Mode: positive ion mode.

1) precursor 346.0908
strong (>30%): 136.062 [C5H6N5+]
medium (5-30%): 70.065 [C4H8N+] 72.081 [C4H10N+] 81.034 [C5H5O+] 84.081 [C5H10N+] 86.096 [C5H12N+] 116.071 [C5H10NO2+]
weak (<5%): 74.060 84.044 110.071
ID: Tentatively COP(=O)(O)OCC1OC(n2cnc3c(N)ncnc32)CC1O or a related isomer (C11H16N5O6P, [M+H]+). Estimated probability 0.51. Retention time: 31 s.
Chance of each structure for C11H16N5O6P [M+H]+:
  14% COP(=O)(O)OCC1OC(n2cnc3c(N)ncnc32)CC1O
  13% COC1CC(n2cnc3c(N)ncnc32)OC1COP(=O)(O)O
  73% something else

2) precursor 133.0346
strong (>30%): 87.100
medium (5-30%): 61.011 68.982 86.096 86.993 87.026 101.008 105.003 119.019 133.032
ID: Neutral losses: CH4O to 101.008, C2H6O to 86.993. Retention time: 21 s.

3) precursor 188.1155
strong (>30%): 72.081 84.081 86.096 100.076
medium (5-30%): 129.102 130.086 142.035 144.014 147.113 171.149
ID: Small ions: 147.113 C6H15N2O2+, 130.086 C6H12NO2+, 129.102 C6H13N2O+, 86.096 C5H12N+, 84.081 C5H10N+, 72.081 C4H10N+. Retention time: 24 s.

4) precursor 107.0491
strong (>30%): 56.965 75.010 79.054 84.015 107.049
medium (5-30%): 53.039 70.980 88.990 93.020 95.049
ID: Ion formula C7H7O+; adduct and structure open. May be an in-source fragment. Retention time: 31 s.

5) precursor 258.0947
strong (>30%): 104.107 [C5H14NO+] 258.094 [precursor]
medium (5-30%): 70.065 [C4H8N+] 72.081 [C4H10N+] 84.081 [C5H10N+] 84.960 86.096 [C5H12N+] 125.000 129.102 216.951
ID: Tentatively Methyl 2-acetamido-2-deoxy-glucopyranoside, COC1OC(CO)C(O)C(O)C1NC(C)=O or a related isomer (C9H17NO6, [M+Na]+). Likely class: Organooxygen compounds. This ion alone may not settle the call. Estimated probability 0.63. Retention time: 31 s.

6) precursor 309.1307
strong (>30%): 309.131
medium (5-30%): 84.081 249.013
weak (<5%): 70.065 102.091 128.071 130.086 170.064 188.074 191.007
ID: Small ions: 130.086 C6H12NO2+, 128.071 C6H10NO2+, 102.091 C5H12NO+, 84.081 C5H10N+, 70.065 C4H8N+. Retention time: 21 s.

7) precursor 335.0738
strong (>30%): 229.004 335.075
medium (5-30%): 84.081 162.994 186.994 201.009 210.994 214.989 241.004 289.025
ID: Small ions: 84.081 C5H10N+. Retention time: 22 s.

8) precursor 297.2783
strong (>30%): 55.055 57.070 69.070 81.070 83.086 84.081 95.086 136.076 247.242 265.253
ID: Neutral losses: CH4O to 265.253. Small ions: 95.086 C7H11+, 84.081 C5H10N+, 83.086 C6H11+, 81.070 C6H9+, 69.070 C5H9+, 57.070 C4H9+, 55.055 C4H7+. Retention time: 27 s.

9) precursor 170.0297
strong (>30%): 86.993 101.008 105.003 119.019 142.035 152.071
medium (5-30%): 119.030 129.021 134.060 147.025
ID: Neutral losses: CO to 142.035. Retention time: 25 s.

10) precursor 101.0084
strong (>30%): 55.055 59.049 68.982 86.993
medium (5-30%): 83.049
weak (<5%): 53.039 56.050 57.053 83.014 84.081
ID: Probably not a sample metabolite as such: magnesium adduct ion, MgC2H5O3+. A better scan would help confirm this. Estimated probability 0.95. Retention time: 28 s.

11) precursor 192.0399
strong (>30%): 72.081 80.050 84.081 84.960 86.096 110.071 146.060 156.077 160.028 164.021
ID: Not annotated. Retention time: 22 s.

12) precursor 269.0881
strong (>30%): 137.046 [C5H5N4O+ (*n1cnc2c(=O)nc[nH]c21)]
medium (5-30%): 110.071 [C5H8N3+] 136.062
weak (<5%): 83.060 84.081 131.002 156.077 [C6H10N3O2+] 177.007 251.100 251.151
ID: [M+H]+ of C10H12N4O5, probably Inosine, O=c1nc[nH]c2c1ncn2C1OC(CO)C(O)C1O. Likely class: Purine nucleosides. Estimated probability 0.87. Retention time: 28 s.
Chance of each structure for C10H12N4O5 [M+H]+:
  87% Inosine, O=c1nc[nH]c2c1ncn2C1OC(CO)C(O)C1O
  13% something else

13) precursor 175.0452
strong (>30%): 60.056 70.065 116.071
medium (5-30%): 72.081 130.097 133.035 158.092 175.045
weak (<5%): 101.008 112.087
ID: Unassigned. Retention time: 23 s.

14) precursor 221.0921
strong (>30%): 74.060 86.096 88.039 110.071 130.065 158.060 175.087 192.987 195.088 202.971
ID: Ion C11H13N2O3+, likely [M+H]+ of C11H12N2O3; structure open. Retention time: 29 s.

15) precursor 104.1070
strong (>30%): 104.107 [precursor]
medium (5-30%): 58.065 [C3H8N+ dimethyliminium] 60.081 [C3H10N+ protonated trimethylamine] 76.026
weak (<5%): 61.011 67.021 73.021 82.026 85.031 87.044
ID: [M]+ of C5H14NO, probably Choline, C[N+](C)(C)CCO. A better scan would help confirm this. Estimated probability 0.86. Retention time: 36 s.
Chance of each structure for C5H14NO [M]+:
  86% Choline, C[N+](C)(C)CCO
  14% something else

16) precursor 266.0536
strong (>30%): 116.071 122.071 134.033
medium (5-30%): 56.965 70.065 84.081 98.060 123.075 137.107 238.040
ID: Small ions: 122.071 C6H8N3+, 116.071 C5H10NO2+, 98.060 C5H8NO+, 84.081 C5H10N+, 70.065 C4H8N+. Formula candidates: C7H13N3O6P+, score 0.10. Retention time: 21 s.

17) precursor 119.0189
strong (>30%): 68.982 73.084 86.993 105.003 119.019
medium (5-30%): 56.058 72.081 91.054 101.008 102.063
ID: Probably not a sample metabolite as such: magnesium adduct ion, MgC2H7O4+. Estimated probability 0.95. Retention time: 23 s.

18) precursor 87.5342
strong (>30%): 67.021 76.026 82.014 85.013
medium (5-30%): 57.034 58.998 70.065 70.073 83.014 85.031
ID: No annotation. Retention time: 32 s.

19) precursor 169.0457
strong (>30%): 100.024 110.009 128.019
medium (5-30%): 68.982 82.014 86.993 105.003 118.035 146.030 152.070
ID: Probably not a sample metabolite as such: magnesium adduct ion, MgC5H9N2O3+. A better scan would help confirm this. Estimated probability 0.91. Retention time: 27 s.

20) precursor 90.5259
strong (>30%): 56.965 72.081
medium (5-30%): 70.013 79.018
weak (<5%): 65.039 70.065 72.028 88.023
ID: Unassigned. Retention time: 30 s.

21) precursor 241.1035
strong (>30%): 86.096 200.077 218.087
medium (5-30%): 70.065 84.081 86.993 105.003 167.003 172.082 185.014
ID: Unassigned. Retention time: 25 s.

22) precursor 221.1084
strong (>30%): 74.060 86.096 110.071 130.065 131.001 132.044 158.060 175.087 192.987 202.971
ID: Small ions: 86.096 C5H12N+, 74.060 C3H8NO+. Retention time: 25 s.

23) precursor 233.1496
strong (>30%): 72.081 [C4H10N+] 86.096 [C5H12N+] 218.984
medium (5-30%): 69.070 [C5H9+] 129.003 133.035 134.999 162.994 190.989 200.973
ID: Ion C10H21N2O4+, likely [M+H]+ of C10H20N2O4; structure open. Estimated probability 0.85. Retention time: 26 s.

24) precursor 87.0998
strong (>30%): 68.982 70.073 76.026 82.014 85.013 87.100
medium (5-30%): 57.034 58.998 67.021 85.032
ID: Tentative composition C5H12N+. The selected precursor is its M+1 isotope peak. Retention time: 31 s.

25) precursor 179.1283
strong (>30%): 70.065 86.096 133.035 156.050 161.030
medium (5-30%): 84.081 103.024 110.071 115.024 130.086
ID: Small ions: 110.071 C5H8N3+, 86.096 C5H12N+, 84.081 C5H10N+, 70.065 C4H8N+. Retention time: 29 s.

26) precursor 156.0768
strong (>30%): 110.071 [C5H8N3+ (loss of CH2O2)]
medium (5-30%): 82.014 83.060 [C4H7N2+ (loss of C2H3NO2)] 86.993 93.045 [C5H5N2+ (loss of CH5NO2)] 95.060 [C5H7N2+ (loss of CH3NO2)] 100.024 128.019 133.035 156.077 [precursor]
ID: Tentatively histidine, NC(Cc1c[nH]cn1)C(=O)O (C6H9N3O2, [M+H]+). Likely class: Carboxylic acids and derivatives. Estimated probability 0.61. Retention time: 28 s.
Chance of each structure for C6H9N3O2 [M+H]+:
  61% histidine, NC(Cc1c[nH]cn1)C(=O)O
  39% something else

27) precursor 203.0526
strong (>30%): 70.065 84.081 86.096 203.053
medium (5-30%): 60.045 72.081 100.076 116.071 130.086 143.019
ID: Small ions: 60.045 C2H6NO+. Retention time: 26 s.

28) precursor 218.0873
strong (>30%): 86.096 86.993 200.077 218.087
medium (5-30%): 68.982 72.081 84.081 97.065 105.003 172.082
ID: Neutral losses: H2O to 200.077, CH2O2 to 172.082. Retention time: 26 s.

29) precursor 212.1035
strong (>30%): 84.081 [C5H10N+] 124.087 [C6H10N3+ (loss of C3H4O3)] 166.002 184.013 195.149
medium (5-30%): 95.060 [C5H7N2+] 109.076 [C6H9N2+] 120.081 [C8H10N+ (loss of CH4N2O3)] 194.094 212.106
ID: Ion formula C9H14N3O3+; adduct and structure open. A better scan would help confirm this. Estimated probability 0.94. Retention time: 21 s.

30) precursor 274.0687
strong (>30%): 70.065 [C4H8N+] 72.081 [C4H10N+] 84.081 [C5H10N+] 86.096 [C5H12N+] 274.069 [precursor]
medium (5-30%): 84.044 [C4H6NO+] 110.071 116.071 [C5H10NO2+] 129.102 190.989
ID: Tentatively Methyl 2-acetamido-2-deoxy-glucopyranoside, COC1OC(CO)C(O)C(O)C1NC(C)=O or a related isomer (C9H17NO6, [M+K]+). This ion alone may not settle the call. Estimated probability 0.59. Retention time: 28 s.

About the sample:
Species: Mus musculus
Acquired on: Q Exactive
Sample metadata: time: 89 days post infection; material: colon contents; method: reverse phase C8, positive ESI, Q Exactive Plus, ddMS2; treatment: Trypanosoma cruzi infection
Project: Mice GIMap Large-Intestine Positive
Repository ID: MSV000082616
